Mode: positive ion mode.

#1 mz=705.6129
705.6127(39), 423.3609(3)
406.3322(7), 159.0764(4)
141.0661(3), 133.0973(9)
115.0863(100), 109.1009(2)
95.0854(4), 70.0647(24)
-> C43H81N2O5+; most likely C43H80N2O5 as [M+H]+. No structure assigned. Eluted at 19.8 min.
Peak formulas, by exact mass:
- 70.0647 = C4H8N+
- 115.0863 = C5H11N2O+
- 133.0973 = C5H13N2O2+
- 159.0764 = C6H11N2O3+
- 406.3322 = C25H44NO3+
- 705.6127 = C43H81N2O5+ (precursor)
Possible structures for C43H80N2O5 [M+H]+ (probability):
- CCCCCCCCC=CCCCCCCCC(=O)OC(C=CCCCCCCCC)CCCCCCCCC(=O)NC(CCCN)C(=O)O 17%
- CCCCCCCCC=CCCCCCCCC(=O)OC(CCCCCCCC=CCCCCCCCC)CC(=O)NC(CCCN)C(=O)O (in silico) 8%
- CCCCCCC=CCC=CCCCCCCCCCC(=O)OC(CCCCCCCC)CCCCCCCC(=O)NC(CCCN)C(=O)O 4%
- none of these 71%

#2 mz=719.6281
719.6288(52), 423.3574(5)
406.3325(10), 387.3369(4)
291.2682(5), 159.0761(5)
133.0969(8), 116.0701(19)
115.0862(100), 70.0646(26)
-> C44H83N2O5+; most likely C44H82N2O5 as [M+H]+. No structure assigned. Likely class: Carboxylic acids and derivatives. Eluted at 19.9 min.
Peak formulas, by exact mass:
- 70.0646 = C4H8N+
- 115.0862 = C5H11N2O+
- 116.0701 = C5H10NO2+
- 133.0969 = C5H13N2O2+
- 159.0761 = C6H11N2O3+
- 291.2682 = C20H35O+
- 387.3369 = C25H43N2O+
- 406.3325 = C25H44NO3+
- 423.3574 = C25H47N2O3+
- 719.6288 = C44H83N2O5+ (precursor)
Possible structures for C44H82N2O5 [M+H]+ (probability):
- CCCCCCCCC=CC(CCCCCCCCC(=O)NC(CCCN)C(=O)O)OC(=O)CCCCCCCC=CCCCCCCCCC 22%
- CCCCCCCCC=CCCCCCCCC(CC(=O)NC(CCCN)C(=O)O)OC(=O)CCCCCCCC=CCCCCCCCCC (in silico) 3%
- none of these 75%

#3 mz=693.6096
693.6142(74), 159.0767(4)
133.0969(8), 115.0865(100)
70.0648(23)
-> C42H81N2O5+; most likely C42H80N2O5 as [M+H]+. No structure assigned. Likely class: Carboxylic acids and derivatives. Eluted at 20.3 min.
Peak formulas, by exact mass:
- 70.0648 = C4H8N+
- 115.0865 = C5H11N2O+
- 133.0969 = C5H13N2O2+
- 159.0767 = C6H11N2O3+
- 693.6142 = C42H81N2O5+ (precursor)
Possible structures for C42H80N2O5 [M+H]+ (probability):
- CCCCCCCCC=CCCCC(CCCCCCCC(=O)NC(CCCN)C(=O)O)OC(=O)CCCCCCCCCCCCCC 10%
- CCCCCCCCCCC=CCCCC(CCCCCCCC(=O)NC(CCCN)C(=O)O)OC(=O)CCCCCCCCCCCC 4%
- none of these 86%

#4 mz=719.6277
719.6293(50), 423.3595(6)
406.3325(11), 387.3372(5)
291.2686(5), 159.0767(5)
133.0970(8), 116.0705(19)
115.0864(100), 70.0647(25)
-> C44H83N2O5+; most likely C44H82N2O5 as [M+H]+. No structure assigned. Likely class: Carboxylic acids and derivatives. Eluted at 20.3 min.
Peak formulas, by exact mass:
- 70.0647 = C4H8N+
- 115.0864 = C5H11N2O+
- 116.0705 = C5H10NO2+
- 133.0970 = C5H13N2O2+
- 159.0767 = C6H11N2O3+
- 291.2686 = C20H35O+
- 387.3372 = C25H43N2O+
- 406.3325 = C25H44NO3+
- 423.3595 = C25H47N2O3+
- 719.6293 = C44H83N2O5+ (precursor)
Possible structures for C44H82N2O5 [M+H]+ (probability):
- CCCCCCCCC=CC(CCCCCCCCC(=O)NC(CCCN)C(=O)O)OC(=O)CCCCCCCC=CCCCCCCCCC 22%
- CCCCCCCCC=CCCCCCCCC(CC(=O)NC(CCCN)C(=O)O)OC(=O)CCCCCCCC=CCCCCCCCCC (in silico) 3%
- none of these 75%

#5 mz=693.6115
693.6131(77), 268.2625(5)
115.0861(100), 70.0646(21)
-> Ion formula probably C42H81N2O5+. Eluted at 20.9 min.
Peak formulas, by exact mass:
- 70.0646 = C4H8N+
- 115.0861 = C5H11N2O+
- 268.2625 = C17H34NO+
- 693.6131 = C42H81N2O5+ (precursor)
Possible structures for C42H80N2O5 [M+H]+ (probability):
- CCCCCCCCC=CCCCC(CCCCCCCC(=O)NC(CCCN)C(=O)O)OC(=O)CCCCCCCCCCCCCC 22%
- CCCCCCCCCCC=CCCCC(CCCCCCCC(=O)NC(CCCN)C(=O)O)OC(=O)CCCCCCCCCCCC 6%
- CCCCCCCCC=CCCCCCCCCCC(=O)OC(CCCCCCCC)CCCCCCCC(=O)NC(CCCN)C(=O)O 5%
- CCCCCCCCCCC=CCCCCCC(CCCCCCCC(=O)NC(CCCN)C(=O)O)OC(=O)CCCCCCCCCC 4%
- CCCCCCCCCC=CCCCCCCCCCC(=O)OC(CCCCCCCC)CCCCCCC(=O)NC(CCCN)C(=O)O 3%
- none of these 60%

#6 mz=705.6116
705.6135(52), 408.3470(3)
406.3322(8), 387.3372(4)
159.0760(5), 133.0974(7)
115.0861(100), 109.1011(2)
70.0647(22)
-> C43H81N2O5+; most likely C43H80N2O5 as [M+H]+. No structure assigned. Eluted at 21.2 min.
Peak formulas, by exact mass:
- 70.0647 = C4H8N+
- 115.0861 = C5H11N2O+
- 133.0974 = C5H13N2O2+
- 159.0760 = C6H11N2O3+
- 387.3372 = C25H43N2O+
- 406.3322 = C25H44NO3+
- 705.6135 = C43H81N2O5+ (precursor)
Possible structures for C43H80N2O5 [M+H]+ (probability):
- CCCCCCCCC=CCCCCCCCC(=O)OC(C=CCCCCCCCC)CCCCCCCCC(=O)NC(CCCN)C(=O)O 17%
- CCCCCCCCC=CCCCCCCCC(=O)OC(CCCCCCCC=CCCCCCCCC)CC(=O)NC(CCCN)C(=O)O (in silico) 8%
- CCCCCCC=CCC=CCCCCCCCCCC(=O)OC(CCCCCCCC)CCCCCCCC(=O)NC(CCCN)C(=O)O 4%
- none of these 71%

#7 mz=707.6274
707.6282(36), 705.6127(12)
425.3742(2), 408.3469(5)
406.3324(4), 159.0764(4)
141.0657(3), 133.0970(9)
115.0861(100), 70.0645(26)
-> C43H83N2O5+; most likely C43H82N2O5 as [M+H]+. No structure assigned. Likely class: Carboxylic acids and derivatives. Eluted at 22.5 min.
Peak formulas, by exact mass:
- 70.0645 = C4H8N+
- 115.0861 = C5H11N2O+
- 133.0970 = C5H13N2O2+
- 159.0764 = C6H11N2O3+
- 408.3469 = C25H46NO3+
- 707.6282 = C43H83N2O5+ (precursor)
Possible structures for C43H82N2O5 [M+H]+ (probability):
- CCCCCCCCC=CCCCCCCCC(=O)OC(CCCCCCCCCCC)CCCCCCCC(=O)NC(CCCN)C(=O)O 9%
- CCCCCCCCC=CCCCC(CCCCCCCC(=O)NC(CCCN)C(=O)O)OC(=O)CCCCCCCCCCCCCCC 3%
- CCCCCCCCC=CC(CCCCCCCCC(=O)NC(CCCN)C(=O)O)OC(=O)CCCCCCCCCCCCCCCCC 3%
- none of these 85%

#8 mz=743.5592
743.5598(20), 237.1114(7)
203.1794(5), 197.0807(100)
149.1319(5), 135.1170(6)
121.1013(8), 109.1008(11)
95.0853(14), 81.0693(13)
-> Formula candidates: C42H80O8P+, score 0.60; C49H75O5+, score 0.13. If right, neutral C42H79O8P, [M+H]+. If C42H80O8P+: fragments: 237.1114 C13H17O4+, 203.1794 C15H23+, 197.0807 C10H13O4+, 149.1319 C11H17+, 135.1170 C10H15+, 121.1013 C9H13+, 109.1008 C8H13+, 95.0853 C7H11+, 81.0693 C6H9+. Eluted at 23.0 min.

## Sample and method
Sample origin: Pleionea
MS platform: impact II
Sample metadata: strain: Cn-H1-48; extract: Wet; medium: agar
Title: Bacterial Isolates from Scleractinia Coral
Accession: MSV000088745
